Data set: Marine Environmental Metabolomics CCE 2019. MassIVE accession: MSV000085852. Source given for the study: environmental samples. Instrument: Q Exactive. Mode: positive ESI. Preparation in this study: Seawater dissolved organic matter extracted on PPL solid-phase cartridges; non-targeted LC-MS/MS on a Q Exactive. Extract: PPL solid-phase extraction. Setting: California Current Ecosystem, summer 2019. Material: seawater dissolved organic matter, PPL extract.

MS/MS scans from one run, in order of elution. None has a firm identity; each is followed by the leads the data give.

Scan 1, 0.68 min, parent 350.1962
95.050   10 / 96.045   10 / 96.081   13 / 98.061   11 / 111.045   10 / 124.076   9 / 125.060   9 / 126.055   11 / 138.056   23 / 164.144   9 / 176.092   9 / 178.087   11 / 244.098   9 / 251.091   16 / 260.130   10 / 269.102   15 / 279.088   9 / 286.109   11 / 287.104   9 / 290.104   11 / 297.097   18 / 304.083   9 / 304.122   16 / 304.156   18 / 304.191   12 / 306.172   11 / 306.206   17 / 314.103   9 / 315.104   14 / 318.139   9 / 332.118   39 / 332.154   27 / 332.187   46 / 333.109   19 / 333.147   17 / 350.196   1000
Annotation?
Ion formula probably C19H28NO5+.

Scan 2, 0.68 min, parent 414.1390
201.091   114 "C13H13O2+" / 213.091   119 "C14H13O2+" / 215.107   124 "C14H15O2+" / 217.085   120 / 225.091   135 "C15H13O2+" / 227.107   120 "C15H15O2+" / 241.086   150 "C15H13O3+" / 243.101   182 / 245.080   142 / 259.097   214 "C15H15O4+" / 269.082   171 "C16H13O4+" / 269.115   119 / 271.096   153 / 273.078   127 / 273.113   105 "C16H17O4+" / 287.092   309 "C16H15O5+" / 287.128   149 "C17H19O4+" / 289.107   123 "C16H17O5+" / 297.075   122 / 297.112   155 / 305.102   191 "C16H17O6+" / 315.086   366 "C17H15O6+ (loss of CH9NO4)" / 315.124   224 / 319.082   106 "C16H15O7+ (loss of C2H9NO3)" / 333.097   579 "C17H17O7+ (loss of CH7NO3)" / 333.133   207 / 343.085   197 / 343.117   233 / 351.108   400 "C17H19O8+ (loss of CH5NO2)" / 361.092   574 "C18H17O8+ (loss of 2 H2O + NH3)" / 361.129   331 / 378.120   106 "C18H20NO8+ (loss of 2 H2O)" / 379.103   1000 "C18H19O9+ (loss of H2O + NH3)" / 379.141   276 / 397.111   561 / 414.143   153 "C18H24NO10+ precursor"
What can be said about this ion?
Ion C18H24NO10+, likely [M+NH4]+ of C18H20O10; structure open. (p = 0.89)

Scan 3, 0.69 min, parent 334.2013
99.045   6 "C5H7O2+" / 105.071   6 "C8H9+" / 110.061   7 "C6H8NO+" / 111.045   7 "C6H7O2+" / 125.060   6 "C7H9O2+" / 136.076   7 "C8H10NO+" / 149.060   7 "C9H9O2+" / 160.097   6 "C7H14NO3+" / 163.076   7 "C10H11O2+" / 165.055   6 "C9H9O3+" / 176.143   22 "C12H18N+" / 179.070   7 "C10H11O3+" / 182.118   7 "C10H16NO2+" / 191.070   6 "C11H11O3+" / 207.102   6 "C12H15O3+" / 225.076   8 / 235.061   6 / 235.097   10 "C13H15O4+ (loss of C6H13N)" / 236.174   6 / 253.071   14 / 263.090   7 / 271.083   16 / 272.165   6 "C17H22NO2+ (loss of C2H6O2)" / 281.066   13 / 281.102   10 / 288.127   8 / 288.196   8 "C18H26NO2+ (loss of CH2O2)" / 290.212   8 "C18H28NO2+ (loss of CO2)" / 299.076   14 / 299.112   13 / 316.123   18 / 316.158   12 / 316.192   22 "C19H26NO3+ (loss of H2O)" / 317.084   7 / 317.118   9 / 334.202   1000 "C19H28NO4+ precursor"
Best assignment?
Ion C19H28NO4+, likely [M+H]+ of C19H27NO4; structure open. (p = 0.77).
Chance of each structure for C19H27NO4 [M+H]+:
- 0.06 Drotebanol, COc1ccc2c(c1OC)C13CCN(C)C(C2)C1(O)CCC(O)C3
- 0.04 COc1cc2c(cc1OC)C1CC(=O)C(CC(C)(C)O)CN1CC2
- 0.90 other

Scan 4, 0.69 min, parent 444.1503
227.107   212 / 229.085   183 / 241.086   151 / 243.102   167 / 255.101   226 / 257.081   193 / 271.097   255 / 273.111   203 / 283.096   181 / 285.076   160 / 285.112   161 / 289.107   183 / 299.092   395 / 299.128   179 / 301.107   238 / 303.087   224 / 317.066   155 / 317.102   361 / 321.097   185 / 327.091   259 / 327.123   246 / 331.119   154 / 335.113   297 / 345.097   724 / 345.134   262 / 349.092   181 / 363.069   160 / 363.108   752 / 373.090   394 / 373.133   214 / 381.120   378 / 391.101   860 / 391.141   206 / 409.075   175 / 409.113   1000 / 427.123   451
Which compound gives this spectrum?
Ion C19H26NO11+, likely [M+NH4]+ of C19H22O11; structure open.

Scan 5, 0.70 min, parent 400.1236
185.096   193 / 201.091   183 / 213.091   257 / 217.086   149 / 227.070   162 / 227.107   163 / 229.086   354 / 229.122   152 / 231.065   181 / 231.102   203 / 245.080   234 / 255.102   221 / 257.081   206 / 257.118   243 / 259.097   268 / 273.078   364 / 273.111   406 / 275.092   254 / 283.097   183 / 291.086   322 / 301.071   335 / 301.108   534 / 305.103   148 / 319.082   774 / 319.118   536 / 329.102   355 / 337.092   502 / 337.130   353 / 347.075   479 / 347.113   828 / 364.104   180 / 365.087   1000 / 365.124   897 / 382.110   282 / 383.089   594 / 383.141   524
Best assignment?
Ion formula probably C17H22NO10+.

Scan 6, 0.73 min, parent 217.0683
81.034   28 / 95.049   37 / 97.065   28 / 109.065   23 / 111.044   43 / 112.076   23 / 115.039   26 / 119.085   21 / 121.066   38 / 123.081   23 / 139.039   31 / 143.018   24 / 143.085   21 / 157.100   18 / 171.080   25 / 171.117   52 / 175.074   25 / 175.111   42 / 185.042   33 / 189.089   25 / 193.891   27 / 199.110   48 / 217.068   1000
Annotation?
Ion formula probably C7H14NaO6+. A better scan would help confirm this.

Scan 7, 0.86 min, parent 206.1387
81.034   120 "C5H5O+" / 83.050   133 "C5H7O+" / 84.045   268 "C4H6NO+" / 84.081   114 "C5H10N+" / 85.029   212 "C4H5O2+" / 85.065   311 "C5H9O+" / 86.061   174 "C4H8NO+" / 88.076   587 "C4H10NO+" / 97.029   322 "C5H5O2+" / 97.065   113 "C6H9O+" / 98.060   564 "C5H8NO+" / 99.044   177 "C5H7O2+" / 100.076   227 "C5H10NO+" / 101.060   130 "C5H9O2+" / 102.055   124 "C4H8NO2+" / 110.060   111 "C6H8NO+ (loss of C3H12O3)" / 111.044   247 "C6H7O2+ (loss of C3H13NO2)" / 112.076   570 "C6H10NO+ (loss of C3H10O3)" / 113.060   1000 "C6H9O2+ (loss of C3H11NO2)" / 114.055   516 / 114.091   110 "C6H12NO+ (loss of C3H8O3)" / 116.071   220 "C5H10NO2+ (loss of C4H10O2)" / 118.087   142 "C5H12NO2+ (loss of C4H8O2)" / 126.055   356 "C6H8NO2+ (loss of C3H12O2)" / 128.071   322 "C6H10NO2+ (loss of C3H10O2)" / 132.102   288 "C6H14NO2+ (loss of C3H6O2)" / 142.086   263 "C7H12NO2+ (loss of C2H8O2)" / 156.066   490 / 156.102   172 "C8H14NO2+ (loss of CH6O2)" / 170.081   155 / 174.076   191 / 174.113   961 "C8H16NO3+ (loss of CH4O)" / 188.092   233 / 188.108   144 / 188.127   185 / 206.139   798 "C9H20NO4+ precursor"
What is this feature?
[M+H]+ of C9H19NO4; a weak lead is 4-(dimethylamino)-2-methoxy-6-methyloxane-3,5-diol, COC1OC(C)C(O)C(N(C)C)C1O or something close to it. (p = 0.51).
Chance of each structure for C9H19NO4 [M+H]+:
- 0.18 4-(dimethylamino)-2-methoxy-6-methyloxane-3,5-diol, COC1OC(C)C(O)C(N(C)C)C1O
- 0.82 other

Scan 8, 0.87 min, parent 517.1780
84.045   620 "C4H6NO+" / 85.029   32 / 101.071   44 "C4H9N2O+" / 102.055   352 "C4H8NO2+" / 111.044   48 "C6H7O2+" / 122.060   191 "C7H8NO+" / 129.066   57 "C5H9N2O2+" / 130.050   1000 "C5H8NO3+" / 147.077   366 "C5H11N2O3+" / 150.055   260 "C8H8NO2+" / 167.082   53 "C8H11N2O2+" / 168.066   973 "C8H10NO3+" / 195.077   239 "C9H11N2O3+" / 196.061   427 "C9H10NO4+" / 213.087   494 "C9H13N2O4+" / 214.071   125 "C9H12NO5+" / 241.082   578 "C10H13N2O5+" / 242.065   54 / 258.108   77 "C10H16N3O5+" / 259.093   606 "C10H15N2O6+" / 276.120   45 "C10H18N3O6+" / 279.098   59 "C13H15N2O5+" / 297.108   95 / 324.120   55 "C14H18N3O6+" / 325.103   126 "C14H17N2O7+" / 342.130   130 "C14H20N3O7+" / 370.126   53 "C15H20N3O8+" / 388.135   103 "C15H22N3O9+" / 404.050   31 / 408.140   43 / 435.152   56 / 436.135   70 "C19H22N3O9+ (loss of CH7NO3)" / 453.162   178 "C19H25N4O9+ (loss of CH2O2 + H2O)" / 454.147   96 "C19H24N3O10+ (loss of CH5NO2)" / 471.173   347 "C19H27N4O10+ (loss of CH2O2)" / 499.164   108
What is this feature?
Ion formula probably C20H29N4O12+. Class: Carboxylic acids and derivatives. (p = 0.80)

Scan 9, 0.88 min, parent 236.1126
84.045   219 "C4H6NO+" / 85.029   50 "C4H5O2+" / 86.061   49 "C4H8NO+" / 87.044   48 "C4H7O2+" / 95.049   68 "C6H7O+" / 96.045   80 "C5H6NO+" / 97.029   166 "C5H5O2+" / 98.061   210 "C5H8NO+" / 99.045   187 "C5H7O2+" / 110.060   47 "C6H8NO+" / 111.045   101 "C6H7O2+" / 113.060   73 "C6H9O2+" / 116.071   96 "C5H10NO2+" / 118.050   105 "C4H8NO3+" / 126.055   735 "C6H8NO2+" / 127.039   84 "C6H7O3+" / 138.055   1000 "C7H8NO2+ (loss of C2H10O4)" / 140.071   130 "C7H10NO2+ (loss of C2H8O4)" / 141.055   143 "C7H9O3+ (loss of C2H9NO3)" / 144.066   307 "C6H10NO3+ (loss of C3H8O3)" / 154.050   47 "C7H8NO3+ (loss of C2H10O3)" / 158.081   159 "C7H12NO3+ (loss of C2H6O3)" / 168.065   267 "C8H10NO3+ (loss of CH8O3)" / 176.091   123 "C7H14NO4+ (loss of C2H4O2)" / 176.107   49 / 186.076   271 "C8H12NO4+ (loss of CH6O2)" / 190.086   93 / 190.123   56 / 194.102   68 / 200.091   58 / 201.076   93 "C9H13O5+ (loss of H2O + NH3)" / 204.086   296 "C8H14NO5+ (loss of CH4O)" / 218.081   99 / 218.102   192 / 218.122   112 / 218.154   47
Annotation?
[M+H]+ of C9H17NO6; probably Methyl 2-acetamido-2-deoxy-glucopyranoside, COC1OC(CO)C(O)C(O)C1NC(C)=O or a near isomer. Class: Organooxygen compounds. (p = 0.75)

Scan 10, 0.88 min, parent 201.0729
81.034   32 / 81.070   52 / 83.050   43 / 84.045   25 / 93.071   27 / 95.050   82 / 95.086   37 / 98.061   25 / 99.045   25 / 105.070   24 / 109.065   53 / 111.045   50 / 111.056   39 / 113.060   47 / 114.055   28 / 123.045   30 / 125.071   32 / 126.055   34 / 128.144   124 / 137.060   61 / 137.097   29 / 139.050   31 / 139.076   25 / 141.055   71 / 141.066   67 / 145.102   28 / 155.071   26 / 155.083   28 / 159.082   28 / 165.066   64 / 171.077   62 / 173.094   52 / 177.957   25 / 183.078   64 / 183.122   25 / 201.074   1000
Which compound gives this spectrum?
Ion formula probably C7H14NaO5+. A better scan would help confirm this.

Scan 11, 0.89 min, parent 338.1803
83.050   118 "C5H7O+" / 84.045   79 "C4H6NO+" / 85.029   130 "C4H5O2+" / 87.045   116 "C4H7O2+" / 88.076   526 "C4H10NO+" / 95.050   79 "C6H7O+" / 96.081   89 "C6H10N+" / 98.061   234 "C5H8NO+" / 99.045   122 "C5H7O2+" / 100.076   90 "C5H10NO+" / 101.060   135 "C5H9O2+" / 102.055   82 "C4H8NO2+" / 110.060   103 "C6H8NO+" / 111.044   81 "C6H7O2+" / 112.076   211 "C6H10NO+" / 114.092   92 "C6H12NO+" / 118.087   242 "C5H12NO2+" / 129.055   128 "C6H9O3+" / 130.087   114 "C6H12NO2+" / 132.102   168 "C6H14NO2+" / 142.087   204 "C7H12NO2+" / 144.102   126 "C7H14NO2+" / 151.039   75 "C8H7O3+" / 152.070   80 "C8H10NO2+" / 160.097   1000 "C7H14NO3+" / 174.113   398 "C8H16NO3+" / 274.108   91 / 275.103   78 / 292.124   84 / 293.112   91 / 306.154   194 / 320.082   73 / 320.119   238 / 320.171   112 "C14H26NO7+ (loss of H2O)" / 321.109   247 / 321.143   91
What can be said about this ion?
Ion C14H28NO8+, likely [M+H]+ of C14H27NO8; structure open. (p = 0.87)

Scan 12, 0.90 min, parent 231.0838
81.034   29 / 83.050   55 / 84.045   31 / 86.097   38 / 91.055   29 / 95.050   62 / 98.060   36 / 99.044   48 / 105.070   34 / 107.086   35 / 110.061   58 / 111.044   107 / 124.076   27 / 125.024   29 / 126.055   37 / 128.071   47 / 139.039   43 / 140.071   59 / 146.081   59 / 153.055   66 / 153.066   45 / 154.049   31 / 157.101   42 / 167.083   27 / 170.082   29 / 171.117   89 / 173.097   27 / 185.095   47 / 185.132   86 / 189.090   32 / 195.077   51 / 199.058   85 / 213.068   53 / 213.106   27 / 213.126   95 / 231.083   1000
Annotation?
Losses from the precursor: CH4O to 199.058. Small ions: 153.066 C7H9N2O2+, 128.071 C6H10NO2+, 126.055 C6H8NO2+, 124.076 C7H10NO+, 107.086 C8H11+, 105.070 C8H9+, 98.060 C5H8NO+, 95.050 C6H7O+, 91.055 C7H7+, 84.045 C4H6NO+, 81.034 C5H5O+. Often a marker: 91.055 (benzyl or tropylium), 84.045 (glutamate or glutamine fragment); isomers are possible.

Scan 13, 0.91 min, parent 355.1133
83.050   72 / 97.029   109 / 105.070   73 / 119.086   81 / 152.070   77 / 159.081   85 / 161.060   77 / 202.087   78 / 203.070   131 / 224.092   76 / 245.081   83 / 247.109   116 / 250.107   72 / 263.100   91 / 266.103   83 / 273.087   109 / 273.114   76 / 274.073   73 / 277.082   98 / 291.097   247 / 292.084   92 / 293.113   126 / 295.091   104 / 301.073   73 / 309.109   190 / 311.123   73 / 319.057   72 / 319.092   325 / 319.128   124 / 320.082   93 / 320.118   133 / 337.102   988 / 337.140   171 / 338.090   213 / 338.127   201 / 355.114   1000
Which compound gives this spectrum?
Ion C15H19N2O8+, likely [M+H]+ of C15H18N2O8; structure open.

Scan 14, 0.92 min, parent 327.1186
97.029   102 "C5H5O2+" / 111.045   97 "C6H7O2+" / 123.044   75 "C7H7O2+" / 124.076   110 "C7H10NO+" / 136.076   73 "C8H10NO+" / 138.055   74 "C7H8NO2+" / 140.071   83 "C7H10NO2+" / 149.060   71 "C9H9O2+" / 152.071   81 "C8H10NO2+" / 154.050   77 "C7H8NO3+" / 156.103   120 "C8H14NO2+" / 159.081   89 "C11H11O+" / 161.060   75 "C10H9O2+" / 175.076   107 "C11H11O2+" / 178.086   93 / 189.092   73 "C12H13O2+" / 203.071   83 "C12H11O3+" / 217.086   80 "C13H13O3+" / 220.099   80 "C12H14NO3+" / 246.077   101 "C13H12NO4+ (loss of CH7NO3)" / 253.083   81 "C11H13N2O5+ (loss of C3H6O2)" / 263.101   184 / 264.087   82 "C13H14NO5+ (loss of CH5NO2)" / 265.120   82 "C13H17N2O4+ (loss of CH2O3)" / 267.098   77 "C12H15N2O5+ (loss of C2H4O2)" / 281.113   213 / 282.098   153 "C13H16NO6+ (loss of CH3NO)" / 291.097   198 / 292.084   146 / 309.069   135 / 309.108   617 / 309.146   253 / 309.191   79 / 310.094   316 "C14H16NO7+ (loss of NH3)" / 310.132   82 / 327.120   1000 "C14H19N2O7+ precursor"
Best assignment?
Ion formula C14H19N2O7+; adduct and structure open. Class: Carboxylic acids and derivatives. (p = 0.99)

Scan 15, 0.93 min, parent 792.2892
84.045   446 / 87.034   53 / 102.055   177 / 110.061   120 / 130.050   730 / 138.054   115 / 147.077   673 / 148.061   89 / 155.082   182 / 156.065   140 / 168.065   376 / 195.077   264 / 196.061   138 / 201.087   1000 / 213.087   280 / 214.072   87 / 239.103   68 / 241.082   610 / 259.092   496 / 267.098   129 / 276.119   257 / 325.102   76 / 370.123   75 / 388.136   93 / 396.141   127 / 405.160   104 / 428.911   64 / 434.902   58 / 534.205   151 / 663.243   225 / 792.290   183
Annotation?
Small ions: 155.082 C7H11N2O2+, 148.061 C5H10NO4+, 147.077 C5H11N2O3+, 130.050 C5H8NO3+, 110.061 C6H8NO+, 102.055 C4H8NO2+, 84.045 C4H6NO+. Often a marker: 84.045 (glutamate or glutamine fragment); isomers are possible.

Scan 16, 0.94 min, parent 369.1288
83.050   69 "C5H7O+" / 95.049   78 "C6H7O+" / 110.060   94 "C6H8NO+" / 111.044   94 "C6H7O2+" / 137.060   73 "C8H9O2+" / 138.055   109 "C7H8NO2+" / 168.065   85 "C8H10NO3+" / 171.080   90 "C12H11O+" / 173.096   105 / 187.076   74 "C12H11O2+" / 213.091   109 "C14H13O2+" / 215.071   68 "C13H11O3+" / 217.084   70 / 218.081   79 "C12H12NO3+" / 241.086   81 "C15H13O3+" / 245.081   101 "C14H13O4+" / 246.076   71 "C13H12NO4+" / 261.123   89 / 262.108   70 "C14H16NO4+" / 287.097   82 / 305.069   91 / 305.109   124 / 306.098   135 "C15H16NO6+ (loss of CH5NO2)" / 307.092   74 / 307.129   78 "C15H19N2O5+ (loss of CH2O3)" / 309.108   115 / 323.087   107 / 323.124   203 "C15H19N2O6+ (loss of CH2O2)" / 324.111   71 / 333.108   226 / 334.095   150 / 351.081   170 / 351.118   596 / 351.158   71 / 352.103   290 "C16H18NO8+ (loss of NH3)" / 369.130   1000 "C16H21N2O8+ precursor"
Which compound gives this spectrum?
Ion formula probably C16H21N2O8+. A better scan would help confirm this. (p = 0.86)
